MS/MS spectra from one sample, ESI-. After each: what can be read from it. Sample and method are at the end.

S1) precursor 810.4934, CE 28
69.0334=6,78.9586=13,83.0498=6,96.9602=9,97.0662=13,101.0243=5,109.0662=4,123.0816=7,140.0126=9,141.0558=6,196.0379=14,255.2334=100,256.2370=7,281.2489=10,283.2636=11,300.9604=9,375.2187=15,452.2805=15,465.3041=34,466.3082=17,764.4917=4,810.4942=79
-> Ion formula probably C43H73NO11P-. Confidence 0.56. tR 7.2 min.
Annotated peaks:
810.4942 C43H73NO11P- (precursor)
466.3082 C26H45NO4P-
375.2187 C22H31O5-
283.2636 C18H35O2-
281.2489 C18H33O2-
255.2334 C16H31O2-
196.0379 C5H11NO5P-
141.0558 C7H9O3-
140.0126 C2H7NO4P-
123.0816 C8H11O-
109.0662 C7H9O-
101.0243 C4H5O3-
97.0662 C6H9O-
83.0498 C5H7O-
78.9586 O3P-

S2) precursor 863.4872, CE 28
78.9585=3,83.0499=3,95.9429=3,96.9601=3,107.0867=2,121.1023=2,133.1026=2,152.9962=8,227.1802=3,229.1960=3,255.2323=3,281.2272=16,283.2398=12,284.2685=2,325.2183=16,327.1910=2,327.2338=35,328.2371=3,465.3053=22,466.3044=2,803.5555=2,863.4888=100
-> Ion formula probably C43H77O13P2-. This ion alone may not settle the call. Confidence 0.66. tR 7.2 min.
Annotated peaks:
863.4888 C43H77O13P2- (precursor)
327.2338 C22H31O2-
325.2183 C22H29O2-
281.2272 C21H29-
255.2323 C16H31O2-
229.1960 C17H25-
227.1802 C17H23-
152.9962 C3H6O5P-
133.1026 C10H13-
121.1023 C9H13-
107.0867 C8H11-
83.0499 C5H7O-
78.9585 O3P-

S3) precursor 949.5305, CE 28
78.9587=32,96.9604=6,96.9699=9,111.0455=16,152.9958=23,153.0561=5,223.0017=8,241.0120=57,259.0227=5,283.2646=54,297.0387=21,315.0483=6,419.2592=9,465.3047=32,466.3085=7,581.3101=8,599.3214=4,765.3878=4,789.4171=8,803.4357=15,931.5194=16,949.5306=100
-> [M-H]- of C47H83O17P; a weak lead is CCC=CCC(O)C=CC1OC(O)CC(O)C1CC=CCCCC(=O)OC(COC(=O)CCCCCCCCCCCCCCCCC)COP(=O)(O)OC1C(O)C(O)C(O)C(O)C1O or something close to it. Confidence 0.56. tR 7.2 min.
Annotated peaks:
949.5306 C47H82O17P- (precursor)
931.5194 C47H80O16P- loss of H2O
803.4357 C40H68O14P-
599.3214 C27H52O12P-
581.3101 C27H50O11P-
315.0483 C9H16O10P-
297.0387 C9H14O9P-
283.2646 C18H35O2-
259.0227 C6H12O9P-
241.0120 C6H10O8P-
223.0017 C6H8O7P-
153.0561 C8H9O3-
152.9958 C3H6O5P-
111.0455 C6H7O2-
96.9699 H2O4P-
78.9587 O3P-

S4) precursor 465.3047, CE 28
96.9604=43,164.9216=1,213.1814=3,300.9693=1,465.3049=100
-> [M-H]- of C27H46O4S; a weak lead is cholesterol sulfate, CC(C)CCCC(C)C1CCC2C3CC=C4CC(OS(=O)(=O)O)CCC4(C)C3CCC12C or something close to it. Class: Steroids and steroid derivatives. Confidence 0.62. tR 7.2 min.
Annotated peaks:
465.3049 C27H45O4S- (precursor)
96.9604 HO4S-
Chance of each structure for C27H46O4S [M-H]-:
cholesterol sulfate, CC(C)CCCC(C)C1CCC2C3CC=C4CC(OS(=O)(=O)O)CCC4(C)C3CCC12C 41%
CC(CCC(C)(C)C)C1CCC2C3CC=C4CC(OS(=O)(=O)O)CCC4(C)C3CCC12C 10%
CC(C)CCCC(C)C1CC2C3CC=C4CC(OS(=O)(=O)O)CCC4(C)C3CCC2(C)C1 8%
CC(C)CCCC(C)C1CCC2C3CC=C4CCCC(OS(=O)(=O)O)C4(C)C3CCC12C 6%
CCCCCCCCC1CCC2C3CC=C4CC(OS(=O)(=O)O)CCC4(C)C3CCC12C 4%
none of these 31%

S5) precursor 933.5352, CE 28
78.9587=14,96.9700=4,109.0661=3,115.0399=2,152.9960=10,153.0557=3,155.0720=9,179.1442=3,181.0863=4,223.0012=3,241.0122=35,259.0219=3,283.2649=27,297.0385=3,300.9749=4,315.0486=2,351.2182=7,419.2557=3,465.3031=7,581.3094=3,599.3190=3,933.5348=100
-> Probably PI 38:4;O3, C47H83O16P, as [M-H]-. Confidence 0.82. tR 7.2 min.
Annotated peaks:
933.5348 C47H82O16P- (precursor)
599.3190 C27H52O12P-
581.3094 C27H50O11P-
465.3031 C30H41O4-
419.2557 C21H40O6P-
351.2182 C20H31O5-
315.0486 C9H16O10P-
300.9749 C10H6O9P-
297.0385 C9H14O9P-
283.2649 C18H35O2-
259.0219 C6H12O9P-
241.0122 C6H10O8P-
223.0012 C6H8O7P-
181.0863 C10H13O3-
179.1442 C12H19O-
155.0720 C8H11O3-
153.0557 C8H9O3-
152.9960 C3H6O5P-
115.0399 C5H7O3-
109.0661 C7H9O-
96.9700 H2O4P-
78.9587 O3P-

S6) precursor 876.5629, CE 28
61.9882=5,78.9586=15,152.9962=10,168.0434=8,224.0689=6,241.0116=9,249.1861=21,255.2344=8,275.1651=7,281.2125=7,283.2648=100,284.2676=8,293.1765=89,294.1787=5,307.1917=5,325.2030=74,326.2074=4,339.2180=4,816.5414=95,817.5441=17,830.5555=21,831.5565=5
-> Ion formula probably C45H83NO13P-. Confidence 0.63. tR 7.2 min.
Annotated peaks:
830.5555 C44H81NO11P- loss of CH2O2
816.5414 C43H79NO11P- loss of C2H4O2
339.2180 C19H31O5-
325.2030 C18H29O5-
307.1917 C18H27O4-
293.1765 C17H25O4-
283.2648 C18H35O2-
281.2125 C17H29O3-
275.1651 C17H23O3-
255.2344 C16H31O2-
249.1861 C16H25O2-
241.0116 C6H10O8P-
224.0689 C7H15NO5P-
168.0434 C4H11NO4P-
152.9962 C3H6O5P-
78.9586 O3P-

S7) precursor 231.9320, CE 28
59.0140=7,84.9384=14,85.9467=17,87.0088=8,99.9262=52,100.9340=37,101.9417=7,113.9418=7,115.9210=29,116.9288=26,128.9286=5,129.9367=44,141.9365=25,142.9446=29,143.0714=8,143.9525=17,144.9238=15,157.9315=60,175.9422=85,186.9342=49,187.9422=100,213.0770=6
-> Likely inorganic or metal-containing ion. Confidence 0.80. tR 7.2 min.

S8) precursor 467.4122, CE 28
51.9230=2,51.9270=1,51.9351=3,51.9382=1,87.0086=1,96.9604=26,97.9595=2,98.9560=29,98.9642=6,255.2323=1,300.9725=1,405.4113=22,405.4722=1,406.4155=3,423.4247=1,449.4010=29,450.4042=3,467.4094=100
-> Ion C29H55O4-, likely [M-H]- of C29H56O4; structure open. tR 7.2 min.

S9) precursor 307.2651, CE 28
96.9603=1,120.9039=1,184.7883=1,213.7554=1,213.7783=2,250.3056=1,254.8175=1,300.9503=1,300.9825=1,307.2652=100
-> Ion formula probably C20H35O2-. tR 7.2 min.

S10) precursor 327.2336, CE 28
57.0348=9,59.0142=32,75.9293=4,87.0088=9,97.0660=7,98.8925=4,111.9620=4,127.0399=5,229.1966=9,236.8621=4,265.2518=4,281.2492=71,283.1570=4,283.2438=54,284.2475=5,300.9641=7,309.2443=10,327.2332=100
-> Composition C22H31O2-; not identified further. Class: Fatty Acyls. May be an in-source fragment. Confidence 0.99. tR 7.2 min.
Annotated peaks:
327.2332 C22H31O2- (precursor)
283.2438 C21H31- loss of CO2
229.1966 C17H25- loss of C5H6O2
97.0660 C6H9O-
59.0142 C2H3O2-
57.0348 C3H5O-

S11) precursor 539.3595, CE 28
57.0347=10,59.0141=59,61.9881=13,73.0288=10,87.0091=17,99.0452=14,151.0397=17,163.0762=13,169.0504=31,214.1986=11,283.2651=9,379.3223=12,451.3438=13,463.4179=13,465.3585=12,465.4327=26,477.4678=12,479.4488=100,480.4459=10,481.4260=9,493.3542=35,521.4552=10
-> Losses from the precursor: CH2O2 to 493.3542, C2H2O3 to 465.3585. Small ions: 99.0452 C5H7O2-, 87.0091 C3H3O3-, 59.0141 C2H3O2-, 57.0347 C3H5O-. tR 7.3 min.

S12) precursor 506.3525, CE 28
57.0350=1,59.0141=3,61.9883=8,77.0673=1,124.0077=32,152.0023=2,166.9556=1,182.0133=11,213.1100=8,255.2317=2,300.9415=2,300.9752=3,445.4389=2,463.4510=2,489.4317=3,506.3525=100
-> Ion formula probably C26H52NO6S-. This ion alone may not settle the call. Confidence 0.65. tR 7.3 min.
Annotated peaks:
506.3525 C26H52NO6S- (precursor)
182.0133 C4H8NO5S-
152.0023 C3H6NO4S-
124.0077 C2H6NO3S-
59.0141 C2H3O2-
57.0350 C3H5O-

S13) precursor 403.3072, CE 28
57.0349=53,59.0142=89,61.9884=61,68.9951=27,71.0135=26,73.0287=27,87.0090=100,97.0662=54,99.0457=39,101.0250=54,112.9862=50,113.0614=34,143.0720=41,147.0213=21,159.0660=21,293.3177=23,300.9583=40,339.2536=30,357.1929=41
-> Ion formula probably C22H43O6-. Confidence 0.68. The spectrum may be mixed. tR 7.3 min.
Annotated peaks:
339.2536 C20H35O4- loss of C2H8O2
159.0660 C7H11O4-
143.0720 C7H11O3-
113.0614 C6H9O2-
101.0250 C4H5O3-
99.0457 C5H7O2-
97.0662 C6H9O-
87.0090 C3H3O3-
73.0287 C3H5O2-
71.0135 C3H3O2-
59.0142 C2H3O2-
57.0349 C3H5O-

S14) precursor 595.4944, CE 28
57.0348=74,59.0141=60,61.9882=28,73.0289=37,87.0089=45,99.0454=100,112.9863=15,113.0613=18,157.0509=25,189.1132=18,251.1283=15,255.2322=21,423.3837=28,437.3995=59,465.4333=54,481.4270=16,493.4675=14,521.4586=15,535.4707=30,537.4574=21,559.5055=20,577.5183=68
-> Ion formula probably C36H67O6-. Confidence 0.63. tR 7.3 min.
Annotated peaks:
521.4586 C33H61O4- loss of C3H6O2
481.4270 C30H57O4-
465.4333 C30H57O3-
437.3995 C28H53O3-
423.3837 C27H51O3-
251.1283 C14H19O4-
189.1132 C9H17O4-
157.0509 C7H9O4-
113.0613 C6H9O2-
99.0454 C5H7O2-
87.0089 C3H3O3-
73.0289 C3H5O2-
59.0141 C2H3O2-
57.0348 C3H5O-

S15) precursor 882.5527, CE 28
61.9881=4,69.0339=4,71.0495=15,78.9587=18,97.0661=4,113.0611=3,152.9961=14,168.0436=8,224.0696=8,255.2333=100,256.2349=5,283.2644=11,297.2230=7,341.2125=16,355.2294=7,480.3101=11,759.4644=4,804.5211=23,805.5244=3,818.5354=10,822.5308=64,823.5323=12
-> Ion C47H81NO12P-, likely [M+HCOO]- of C46H80NO10P; structure open. Confidence 0.93. tR 7.3 min.
Annotated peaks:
822.5308 C45H77NO10P- loss of C2H4O2
818.5354 C46H77NO9P- loss of CH2O2 + H2O
804.5211 C45H75NO9P- loss of C2H6O3
480.3101 C23H47NO7P-
355.2294 C23H31O3-
341.2125 C22H29O3-
297.2230 C21H29O-
283.2644 C18H35O2-
255.2333 C16H31O2-
224.0696 C7H15NO5P-
168.0436 C4H11NO4P-
152.9961 C3H6O5P-
97.0661 C6H9O-
78.9587 O3P-
71.0495 C4H7O-
69.0339 C4H5O-

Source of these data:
Species: Mus musculus
Acquired on: Thermo Q Exactive HF hybrid Orbitrap
Medium: standard chow diet
Material: liver
Dataset: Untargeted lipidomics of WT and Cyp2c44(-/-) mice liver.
